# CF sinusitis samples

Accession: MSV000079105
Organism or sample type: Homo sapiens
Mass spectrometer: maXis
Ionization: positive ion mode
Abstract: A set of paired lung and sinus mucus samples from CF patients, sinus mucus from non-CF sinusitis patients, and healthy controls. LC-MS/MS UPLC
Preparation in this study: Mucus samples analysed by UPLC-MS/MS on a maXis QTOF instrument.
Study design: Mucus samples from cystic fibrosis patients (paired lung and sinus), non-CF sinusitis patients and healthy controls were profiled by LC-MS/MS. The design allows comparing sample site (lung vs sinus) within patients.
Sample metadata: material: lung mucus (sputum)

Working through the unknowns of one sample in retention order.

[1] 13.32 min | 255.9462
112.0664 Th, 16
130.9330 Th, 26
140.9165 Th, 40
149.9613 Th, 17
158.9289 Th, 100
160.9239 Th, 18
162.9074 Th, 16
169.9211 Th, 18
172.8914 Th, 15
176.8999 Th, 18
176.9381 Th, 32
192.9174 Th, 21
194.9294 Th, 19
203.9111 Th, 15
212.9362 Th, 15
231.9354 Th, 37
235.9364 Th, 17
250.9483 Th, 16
Likely inorganic or metal-containing ion.

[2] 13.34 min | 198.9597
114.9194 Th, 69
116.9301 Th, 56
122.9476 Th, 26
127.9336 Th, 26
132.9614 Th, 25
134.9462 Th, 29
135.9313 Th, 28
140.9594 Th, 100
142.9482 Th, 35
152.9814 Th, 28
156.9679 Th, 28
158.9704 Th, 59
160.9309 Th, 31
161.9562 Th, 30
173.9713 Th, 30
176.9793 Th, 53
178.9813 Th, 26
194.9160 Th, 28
Likely inorganic or metal-containing ion.

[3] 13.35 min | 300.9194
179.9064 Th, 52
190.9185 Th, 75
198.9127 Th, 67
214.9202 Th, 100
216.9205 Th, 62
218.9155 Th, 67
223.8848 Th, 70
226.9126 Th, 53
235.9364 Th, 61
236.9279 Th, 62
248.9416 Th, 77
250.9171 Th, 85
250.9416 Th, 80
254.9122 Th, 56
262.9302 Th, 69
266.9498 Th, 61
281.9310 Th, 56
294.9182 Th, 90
Likely inorganic or metal-containing ion.

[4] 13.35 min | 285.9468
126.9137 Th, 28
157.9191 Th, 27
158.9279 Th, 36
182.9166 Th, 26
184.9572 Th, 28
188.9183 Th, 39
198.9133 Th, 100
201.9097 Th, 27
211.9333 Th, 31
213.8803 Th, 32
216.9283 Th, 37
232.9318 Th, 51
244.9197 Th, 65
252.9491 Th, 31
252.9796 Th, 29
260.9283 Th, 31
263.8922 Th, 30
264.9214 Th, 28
Likely inorganic or metal-containing ion.

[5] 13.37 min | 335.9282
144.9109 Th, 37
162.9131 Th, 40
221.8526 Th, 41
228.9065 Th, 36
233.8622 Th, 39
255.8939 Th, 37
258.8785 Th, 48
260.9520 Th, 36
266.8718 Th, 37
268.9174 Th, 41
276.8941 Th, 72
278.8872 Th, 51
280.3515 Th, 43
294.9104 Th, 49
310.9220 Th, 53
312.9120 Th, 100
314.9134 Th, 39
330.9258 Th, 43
Likely inorganic or metal-containing ion.

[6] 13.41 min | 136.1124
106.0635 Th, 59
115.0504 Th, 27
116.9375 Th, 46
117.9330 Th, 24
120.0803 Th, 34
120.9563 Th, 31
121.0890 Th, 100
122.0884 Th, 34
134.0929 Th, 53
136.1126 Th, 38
Ion formula probably C9H14N+. This scan alone may not settle the call. Some main peaks are unassigned, so the spectrum may be mixed.

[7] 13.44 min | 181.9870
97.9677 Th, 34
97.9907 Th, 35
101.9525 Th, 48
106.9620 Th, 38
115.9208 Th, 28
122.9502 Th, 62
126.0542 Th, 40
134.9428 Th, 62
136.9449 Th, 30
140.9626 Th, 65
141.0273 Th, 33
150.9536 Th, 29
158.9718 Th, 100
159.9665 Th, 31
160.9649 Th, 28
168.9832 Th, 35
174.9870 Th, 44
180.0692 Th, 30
Likely inorganic or metal-containing ion.

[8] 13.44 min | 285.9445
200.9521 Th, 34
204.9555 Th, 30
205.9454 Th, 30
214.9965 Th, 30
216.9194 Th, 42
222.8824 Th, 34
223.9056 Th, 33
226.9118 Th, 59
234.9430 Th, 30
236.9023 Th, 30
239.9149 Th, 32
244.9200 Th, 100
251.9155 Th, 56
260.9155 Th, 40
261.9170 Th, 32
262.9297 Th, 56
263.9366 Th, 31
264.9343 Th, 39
Likely inorganic or metal-containing ion.

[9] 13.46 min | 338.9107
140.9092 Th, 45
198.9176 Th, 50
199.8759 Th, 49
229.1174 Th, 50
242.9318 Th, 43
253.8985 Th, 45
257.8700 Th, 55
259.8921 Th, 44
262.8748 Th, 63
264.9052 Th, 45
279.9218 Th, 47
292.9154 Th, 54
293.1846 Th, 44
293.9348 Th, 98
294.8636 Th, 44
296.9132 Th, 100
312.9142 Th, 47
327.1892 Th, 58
Likely inorganic or metal-containing ion.

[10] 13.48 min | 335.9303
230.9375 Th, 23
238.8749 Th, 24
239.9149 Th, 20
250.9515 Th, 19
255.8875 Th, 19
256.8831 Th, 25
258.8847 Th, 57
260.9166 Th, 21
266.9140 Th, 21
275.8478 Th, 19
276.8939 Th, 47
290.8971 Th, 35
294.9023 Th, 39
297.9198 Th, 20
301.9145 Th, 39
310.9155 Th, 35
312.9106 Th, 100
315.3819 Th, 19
Likely inorganic or metal-containing ion.

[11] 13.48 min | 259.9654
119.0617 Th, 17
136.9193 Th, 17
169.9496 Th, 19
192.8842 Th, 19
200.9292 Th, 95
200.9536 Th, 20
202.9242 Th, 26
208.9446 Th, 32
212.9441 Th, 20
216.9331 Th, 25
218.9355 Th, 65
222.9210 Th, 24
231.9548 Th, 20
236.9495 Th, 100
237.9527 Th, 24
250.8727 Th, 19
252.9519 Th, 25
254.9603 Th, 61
Likely inorganic or metal-containing ion.

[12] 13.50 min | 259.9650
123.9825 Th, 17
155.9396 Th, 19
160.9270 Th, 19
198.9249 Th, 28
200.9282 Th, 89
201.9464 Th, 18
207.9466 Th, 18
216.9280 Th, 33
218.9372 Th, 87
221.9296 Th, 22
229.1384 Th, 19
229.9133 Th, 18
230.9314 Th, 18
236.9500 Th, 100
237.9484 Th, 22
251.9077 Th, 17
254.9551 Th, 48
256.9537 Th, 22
Likely inorganic or metal-containing ion.

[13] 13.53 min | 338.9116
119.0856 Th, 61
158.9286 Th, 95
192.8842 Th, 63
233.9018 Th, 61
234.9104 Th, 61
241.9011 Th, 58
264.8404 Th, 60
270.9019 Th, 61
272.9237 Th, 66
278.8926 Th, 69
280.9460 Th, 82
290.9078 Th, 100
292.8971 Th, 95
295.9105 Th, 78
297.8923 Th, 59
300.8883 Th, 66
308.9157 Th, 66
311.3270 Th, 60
Likely inorganic or metal-containing ion.

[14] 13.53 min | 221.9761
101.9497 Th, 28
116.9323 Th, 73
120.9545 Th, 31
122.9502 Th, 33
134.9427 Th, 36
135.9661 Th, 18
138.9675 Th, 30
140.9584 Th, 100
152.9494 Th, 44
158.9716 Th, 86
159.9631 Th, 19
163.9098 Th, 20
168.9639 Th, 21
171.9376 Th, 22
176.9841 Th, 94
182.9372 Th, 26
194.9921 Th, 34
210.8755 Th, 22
Likely inorganic or metal-containing ion.

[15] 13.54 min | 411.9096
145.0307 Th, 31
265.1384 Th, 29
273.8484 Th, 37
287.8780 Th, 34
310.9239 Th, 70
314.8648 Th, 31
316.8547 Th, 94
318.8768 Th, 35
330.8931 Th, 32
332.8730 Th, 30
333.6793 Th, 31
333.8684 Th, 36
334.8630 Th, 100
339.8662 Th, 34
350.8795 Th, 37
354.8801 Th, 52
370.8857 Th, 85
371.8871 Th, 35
Likely inorganic or metal-containing ion.

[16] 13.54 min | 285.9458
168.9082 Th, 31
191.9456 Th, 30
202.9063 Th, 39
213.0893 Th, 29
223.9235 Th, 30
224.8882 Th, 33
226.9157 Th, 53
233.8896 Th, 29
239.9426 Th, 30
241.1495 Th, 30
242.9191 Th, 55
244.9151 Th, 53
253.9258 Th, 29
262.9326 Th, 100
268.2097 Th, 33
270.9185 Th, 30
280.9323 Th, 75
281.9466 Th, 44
Likely inorganic or metal-containing ion.

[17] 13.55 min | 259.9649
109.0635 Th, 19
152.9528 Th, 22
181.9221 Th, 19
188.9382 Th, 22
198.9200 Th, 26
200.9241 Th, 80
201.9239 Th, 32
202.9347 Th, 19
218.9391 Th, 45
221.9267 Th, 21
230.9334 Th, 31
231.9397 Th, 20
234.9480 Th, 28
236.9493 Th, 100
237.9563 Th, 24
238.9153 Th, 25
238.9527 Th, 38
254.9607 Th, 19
Likely inorganic or metal-containing ion.

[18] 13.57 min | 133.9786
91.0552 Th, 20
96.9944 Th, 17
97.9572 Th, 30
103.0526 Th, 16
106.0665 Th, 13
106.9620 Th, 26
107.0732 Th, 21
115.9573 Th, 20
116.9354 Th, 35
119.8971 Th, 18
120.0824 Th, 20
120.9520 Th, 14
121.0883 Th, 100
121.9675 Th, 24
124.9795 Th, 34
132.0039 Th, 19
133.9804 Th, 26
Likely inorganic or metal-containing ion. This scan alone may not settle the call.

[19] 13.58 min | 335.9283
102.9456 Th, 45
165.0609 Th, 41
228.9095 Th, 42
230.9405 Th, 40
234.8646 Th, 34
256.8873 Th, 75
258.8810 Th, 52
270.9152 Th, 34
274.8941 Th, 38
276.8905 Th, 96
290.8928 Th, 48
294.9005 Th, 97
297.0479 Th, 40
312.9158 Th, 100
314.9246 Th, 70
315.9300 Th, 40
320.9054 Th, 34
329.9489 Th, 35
Likely inorganic or metal-containing ion.

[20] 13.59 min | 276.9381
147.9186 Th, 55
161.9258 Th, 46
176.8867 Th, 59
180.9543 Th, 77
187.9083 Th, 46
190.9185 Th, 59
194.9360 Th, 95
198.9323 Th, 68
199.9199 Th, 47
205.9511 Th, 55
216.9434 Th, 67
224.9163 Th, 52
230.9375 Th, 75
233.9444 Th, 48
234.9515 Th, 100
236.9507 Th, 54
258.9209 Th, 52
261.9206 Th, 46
Likely inorganic or metal-containing ion.

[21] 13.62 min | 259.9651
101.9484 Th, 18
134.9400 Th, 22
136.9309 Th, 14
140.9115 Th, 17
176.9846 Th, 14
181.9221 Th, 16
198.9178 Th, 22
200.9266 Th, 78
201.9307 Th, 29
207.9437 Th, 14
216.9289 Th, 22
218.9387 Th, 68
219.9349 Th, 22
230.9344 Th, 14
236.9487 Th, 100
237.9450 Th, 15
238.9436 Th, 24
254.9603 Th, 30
Likely inorganic or metal-containing ion.

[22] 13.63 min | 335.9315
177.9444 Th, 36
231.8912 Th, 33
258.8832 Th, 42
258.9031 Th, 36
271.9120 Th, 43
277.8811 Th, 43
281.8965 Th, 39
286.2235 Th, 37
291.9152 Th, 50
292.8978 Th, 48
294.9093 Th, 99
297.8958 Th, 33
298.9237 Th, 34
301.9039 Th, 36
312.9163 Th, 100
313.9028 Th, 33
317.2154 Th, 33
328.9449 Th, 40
Likely inorganic or metal-containing ion.

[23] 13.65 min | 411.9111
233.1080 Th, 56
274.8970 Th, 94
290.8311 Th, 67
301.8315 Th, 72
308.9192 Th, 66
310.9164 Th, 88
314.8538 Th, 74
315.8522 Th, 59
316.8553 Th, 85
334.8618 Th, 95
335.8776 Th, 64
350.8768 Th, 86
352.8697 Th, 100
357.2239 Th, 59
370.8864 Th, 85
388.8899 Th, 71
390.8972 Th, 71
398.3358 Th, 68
Likely inorganic or metal-containing ion.

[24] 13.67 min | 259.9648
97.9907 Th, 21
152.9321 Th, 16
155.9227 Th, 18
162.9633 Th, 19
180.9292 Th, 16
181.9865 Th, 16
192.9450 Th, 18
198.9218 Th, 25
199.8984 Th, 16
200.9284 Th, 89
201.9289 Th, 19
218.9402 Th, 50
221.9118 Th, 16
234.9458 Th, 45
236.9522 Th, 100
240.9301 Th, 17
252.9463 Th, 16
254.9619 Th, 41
Likely inorganic or metal-containing ion.

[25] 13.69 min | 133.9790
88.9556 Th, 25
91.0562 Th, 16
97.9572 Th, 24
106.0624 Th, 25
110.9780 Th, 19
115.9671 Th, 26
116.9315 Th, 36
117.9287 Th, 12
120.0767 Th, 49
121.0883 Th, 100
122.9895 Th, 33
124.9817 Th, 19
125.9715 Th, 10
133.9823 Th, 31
Likely inorganic or metal-containing ion.
